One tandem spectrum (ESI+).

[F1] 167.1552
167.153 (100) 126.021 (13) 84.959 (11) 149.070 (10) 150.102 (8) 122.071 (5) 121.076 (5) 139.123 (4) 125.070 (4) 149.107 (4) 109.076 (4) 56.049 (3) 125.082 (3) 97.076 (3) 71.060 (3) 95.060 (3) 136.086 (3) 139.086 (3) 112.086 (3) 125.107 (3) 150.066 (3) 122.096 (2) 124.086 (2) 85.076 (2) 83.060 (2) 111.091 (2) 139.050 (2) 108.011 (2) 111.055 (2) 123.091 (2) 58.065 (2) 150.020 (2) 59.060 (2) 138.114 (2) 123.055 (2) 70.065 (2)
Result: By mass alone: 139.123 C8H15N2+, 125.107 C7H13N2+, 123.091 C7H11N2+, 122.096 C8H12N+, 111.091 C6H11N2+, 109.076 C6H9N2+, 97.076 C5H9N2+, 95.060 C5H7N2+, 85.076 C4H9N2+, 83.060 C4H7N2+, 71.060 C3H7N2+, 70.065 C4H8N+, 59.060 C2H7N2+, 58.065 C3H8N+, 56.049 C3H6N+. Eluted at 1.0 min.

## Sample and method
Mass spectrometer: Q Exactive
Run type: blank
Project: P aeruginosa specialized metabolome
MassIVE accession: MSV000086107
